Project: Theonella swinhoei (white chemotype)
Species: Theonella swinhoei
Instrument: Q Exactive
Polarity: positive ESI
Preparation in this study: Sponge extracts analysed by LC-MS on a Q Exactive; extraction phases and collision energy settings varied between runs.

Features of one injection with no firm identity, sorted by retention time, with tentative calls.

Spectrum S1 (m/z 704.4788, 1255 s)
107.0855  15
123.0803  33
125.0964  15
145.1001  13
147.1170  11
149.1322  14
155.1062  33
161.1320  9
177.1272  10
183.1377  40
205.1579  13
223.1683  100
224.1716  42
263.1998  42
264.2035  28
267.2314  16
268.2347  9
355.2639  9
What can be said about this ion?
Fragments with one fitting formula: 147.1170 C11H15+, 125.0964 C8H13O+, 107.0855 C8H11+.

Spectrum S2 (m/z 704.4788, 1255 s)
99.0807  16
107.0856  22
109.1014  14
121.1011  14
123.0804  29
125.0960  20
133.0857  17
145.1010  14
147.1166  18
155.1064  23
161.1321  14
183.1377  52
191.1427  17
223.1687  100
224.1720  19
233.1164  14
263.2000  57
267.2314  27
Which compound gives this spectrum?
Fragments with one fitting formula: 121.1011 C9H13+, 109.1014 C8H13+, 107.0856 C8H11+, 99.0807 C6H11O+.

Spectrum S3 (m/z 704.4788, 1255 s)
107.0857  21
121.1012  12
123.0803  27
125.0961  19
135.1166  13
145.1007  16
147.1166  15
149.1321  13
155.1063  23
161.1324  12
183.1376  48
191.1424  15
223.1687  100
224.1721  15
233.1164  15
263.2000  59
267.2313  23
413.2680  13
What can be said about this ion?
Fragments with one fitting formula: 161.1324 C12H17+, 121.1012 C9H13+, 107.0857 C8H11+.

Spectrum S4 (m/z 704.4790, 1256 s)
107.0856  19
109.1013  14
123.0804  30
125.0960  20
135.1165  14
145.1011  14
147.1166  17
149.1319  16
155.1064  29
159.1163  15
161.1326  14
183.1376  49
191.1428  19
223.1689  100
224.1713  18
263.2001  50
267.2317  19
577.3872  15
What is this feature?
Fragments with one fitting formula: 161.1326 C12H17+, 145.1011 C11H13+, 109.1013 C8H13+, 107.0856 C8H11+.

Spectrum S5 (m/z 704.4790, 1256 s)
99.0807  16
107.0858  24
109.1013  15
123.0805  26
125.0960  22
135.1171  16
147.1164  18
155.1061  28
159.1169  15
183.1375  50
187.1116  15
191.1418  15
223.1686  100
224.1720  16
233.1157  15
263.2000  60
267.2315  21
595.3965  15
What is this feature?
Fragments with one fitting formula: 159.1169 C12H15+, 135.1171 C10H15+, 109.1013 C8H13+, 107.0858 C8H11+, 99.0807 C6H11O+.

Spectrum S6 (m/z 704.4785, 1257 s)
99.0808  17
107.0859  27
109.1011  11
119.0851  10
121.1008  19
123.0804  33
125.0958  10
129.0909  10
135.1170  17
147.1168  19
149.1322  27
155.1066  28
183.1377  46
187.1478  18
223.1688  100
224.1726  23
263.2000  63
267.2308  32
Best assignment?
Fragments with one fitting formula: 147.1168 C11H15+, 135.1170 C10H15+, 109.1011 C8H13+, 107.0859 C8H11+, 99.0808 C6H11O+.

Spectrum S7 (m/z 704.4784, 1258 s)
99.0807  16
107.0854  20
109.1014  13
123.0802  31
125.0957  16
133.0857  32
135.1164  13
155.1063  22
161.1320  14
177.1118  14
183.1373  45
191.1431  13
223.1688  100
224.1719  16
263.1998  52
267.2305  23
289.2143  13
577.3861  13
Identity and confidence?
Fragments with one fitting formula: 109.1014 C8H13+, 107.0854 C8H11+, 99.0807 C6H11O+.

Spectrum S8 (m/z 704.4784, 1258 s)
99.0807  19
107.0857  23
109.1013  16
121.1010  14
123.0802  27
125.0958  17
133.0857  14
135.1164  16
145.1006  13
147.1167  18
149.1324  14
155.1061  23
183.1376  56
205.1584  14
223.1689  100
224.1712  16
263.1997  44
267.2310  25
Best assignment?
Fragments with one fitting formula: 149.1324 C11H17+, 147.1167 C11H15+, 121.1010 C9H13+, 109.1013 C8H13+, 107.0857 C8H11+, 99.0807 C6H11O+.

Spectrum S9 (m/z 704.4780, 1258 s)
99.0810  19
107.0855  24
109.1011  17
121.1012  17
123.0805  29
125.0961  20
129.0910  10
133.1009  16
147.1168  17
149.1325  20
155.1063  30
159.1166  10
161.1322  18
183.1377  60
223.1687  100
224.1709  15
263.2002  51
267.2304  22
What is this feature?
Fragments with one fitting formula: 149.1325 C11H17+, 147.1168 C11H15+, 121.1012 C9H13+, 109.1011 C8H13+, 107.0855 C8H11+, 99.0810 C6H11O+.

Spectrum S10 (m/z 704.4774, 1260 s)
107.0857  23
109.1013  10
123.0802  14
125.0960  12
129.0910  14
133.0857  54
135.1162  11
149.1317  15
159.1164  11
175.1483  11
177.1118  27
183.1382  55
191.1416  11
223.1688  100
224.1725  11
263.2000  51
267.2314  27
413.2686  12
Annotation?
Fragments with one fitting formula: 109.1013 C8H13+, 107.0857 C8H11+.

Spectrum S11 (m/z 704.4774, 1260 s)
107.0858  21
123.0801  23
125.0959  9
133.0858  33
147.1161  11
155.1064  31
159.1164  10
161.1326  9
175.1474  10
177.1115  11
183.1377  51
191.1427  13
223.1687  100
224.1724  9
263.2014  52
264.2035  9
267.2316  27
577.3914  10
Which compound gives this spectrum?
Fragments with one fitting formula: 161.1326 C12H17+, 107.0858 C8H11+.

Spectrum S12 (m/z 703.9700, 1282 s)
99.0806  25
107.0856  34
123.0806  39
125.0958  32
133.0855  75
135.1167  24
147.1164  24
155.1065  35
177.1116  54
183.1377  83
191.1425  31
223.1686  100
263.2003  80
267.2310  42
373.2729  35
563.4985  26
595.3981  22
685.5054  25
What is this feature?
Fragments with one fitting formula: 135.1167 C10H15+, 107.0856 C8H11+.

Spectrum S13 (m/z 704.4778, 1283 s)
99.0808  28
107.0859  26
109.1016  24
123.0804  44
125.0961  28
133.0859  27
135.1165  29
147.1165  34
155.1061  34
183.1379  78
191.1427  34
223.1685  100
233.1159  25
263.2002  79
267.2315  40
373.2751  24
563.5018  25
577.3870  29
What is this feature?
Fragments with one fitting formula: 109.1016 C8H13+, 107.0859 C8H11+, 99.0808 C6H11O+.

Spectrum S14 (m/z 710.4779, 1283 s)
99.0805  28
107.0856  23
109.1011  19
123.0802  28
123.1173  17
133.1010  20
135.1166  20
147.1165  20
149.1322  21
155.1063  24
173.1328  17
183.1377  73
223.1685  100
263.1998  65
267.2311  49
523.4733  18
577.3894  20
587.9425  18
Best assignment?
Fragments with one fitting formula: 173.1328 C13H17+, 123.1173 C9H15+, 109.1011 C8H13+, 107.0856 C8H11+.

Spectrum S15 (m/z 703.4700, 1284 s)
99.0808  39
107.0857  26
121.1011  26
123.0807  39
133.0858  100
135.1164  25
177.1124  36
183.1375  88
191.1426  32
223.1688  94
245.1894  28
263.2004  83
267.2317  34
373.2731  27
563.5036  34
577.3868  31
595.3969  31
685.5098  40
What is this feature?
Fragments with one fitting formula: 121.1011 C9H13+, 107.0857 C8H11+, 99.0808 C6H11O+.

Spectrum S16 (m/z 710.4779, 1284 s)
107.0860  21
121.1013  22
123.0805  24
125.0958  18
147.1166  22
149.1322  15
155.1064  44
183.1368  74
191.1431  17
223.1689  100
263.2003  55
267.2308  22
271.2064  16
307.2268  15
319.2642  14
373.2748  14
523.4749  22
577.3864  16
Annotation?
Fragments with one fitting formula: 121.1013 C9H13+, 107.0860 C8H11+.

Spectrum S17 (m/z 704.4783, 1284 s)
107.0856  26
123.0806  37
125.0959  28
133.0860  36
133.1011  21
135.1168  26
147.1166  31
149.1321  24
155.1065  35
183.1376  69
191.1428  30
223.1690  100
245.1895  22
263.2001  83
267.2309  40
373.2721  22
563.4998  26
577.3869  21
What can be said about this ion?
Fragments with one fitting formula: 135.1168 C10H15+, 133.1011 C10H13+, 107.0856 C8H11+.

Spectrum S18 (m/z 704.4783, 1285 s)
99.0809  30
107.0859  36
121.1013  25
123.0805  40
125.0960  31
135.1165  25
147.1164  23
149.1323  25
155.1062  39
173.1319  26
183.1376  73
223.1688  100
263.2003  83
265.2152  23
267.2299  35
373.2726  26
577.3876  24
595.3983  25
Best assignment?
Fragments with one fitting formula: 121.1013 C9H13+, 107.0859 C8H11+, 99.0809 C6H11O+.

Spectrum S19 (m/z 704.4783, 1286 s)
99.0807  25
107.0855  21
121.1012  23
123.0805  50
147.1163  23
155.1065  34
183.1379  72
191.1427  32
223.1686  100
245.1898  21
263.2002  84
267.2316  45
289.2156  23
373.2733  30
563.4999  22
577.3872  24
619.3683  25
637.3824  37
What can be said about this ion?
Fragments with one fitting formula: 121.1012 C9H13+, 107.0855 C8H11+, 99.0807 C6H11O+.

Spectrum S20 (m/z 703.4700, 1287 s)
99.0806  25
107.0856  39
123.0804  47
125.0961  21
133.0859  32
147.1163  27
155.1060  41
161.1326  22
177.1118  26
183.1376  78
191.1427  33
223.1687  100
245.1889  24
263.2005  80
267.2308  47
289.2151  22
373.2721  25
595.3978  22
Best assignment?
Fragments with one fitting formula: 161.1326 C12H17+, 107.0856 C8H11+, 99.0806 C6H11O+.

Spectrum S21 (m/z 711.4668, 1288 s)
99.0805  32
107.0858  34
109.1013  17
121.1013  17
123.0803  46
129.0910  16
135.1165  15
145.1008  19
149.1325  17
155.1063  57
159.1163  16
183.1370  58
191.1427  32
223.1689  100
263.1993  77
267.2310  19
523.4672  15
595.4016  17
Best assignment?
Fragments with one fitting formula: 149.1325 C11H17+, 121.1013 C9H13+, 109.1013 C8H13+, 107.0858 C8H11+.

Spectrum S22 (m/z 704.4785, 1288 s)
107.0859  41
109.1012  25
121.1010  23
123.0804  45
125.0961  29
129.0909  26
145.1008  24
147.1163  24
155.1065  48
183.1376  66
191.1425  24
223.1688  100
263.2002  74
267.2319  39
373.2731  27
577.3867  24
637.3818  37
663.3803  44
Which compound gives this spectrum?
Fragments with one fitting formula: 121.1010 C9H13+, 109.1012 C8H13+, 107.0859 C8H11+.

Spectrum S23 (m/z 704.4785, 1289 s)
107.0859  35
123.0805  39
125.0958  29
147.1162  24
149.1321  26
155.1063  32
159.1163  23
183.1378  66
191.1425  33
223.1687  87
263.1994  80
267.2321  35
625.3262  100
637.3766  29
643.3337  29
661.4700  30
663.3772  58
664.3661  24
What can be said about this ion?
Fragments with one fitting formula: 107.0859 C8H11+.

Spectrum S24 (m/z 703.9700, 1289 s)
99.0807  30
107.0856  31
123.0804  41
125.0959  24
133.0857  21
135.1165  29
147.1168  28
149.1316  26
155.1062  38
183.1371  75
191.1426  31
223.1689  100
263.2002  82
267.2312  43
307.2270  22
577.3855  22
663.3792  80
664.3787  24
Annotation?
Fragments with one fitting formula: 147.1168 C11H15+, 107.0856 C8H11+, 99.0807 C6H11O+.

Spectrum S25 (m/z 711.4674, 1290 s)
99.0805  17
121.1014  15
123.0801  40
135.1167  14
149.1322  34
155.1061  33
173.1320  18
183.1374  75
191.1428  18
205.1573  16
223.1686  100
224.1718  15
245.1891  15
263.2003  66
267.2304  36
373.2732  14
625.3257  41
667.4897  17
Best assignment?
Fragments with one fitting formula: 135.1167 C10H15+, 121.1014 C9H13+.
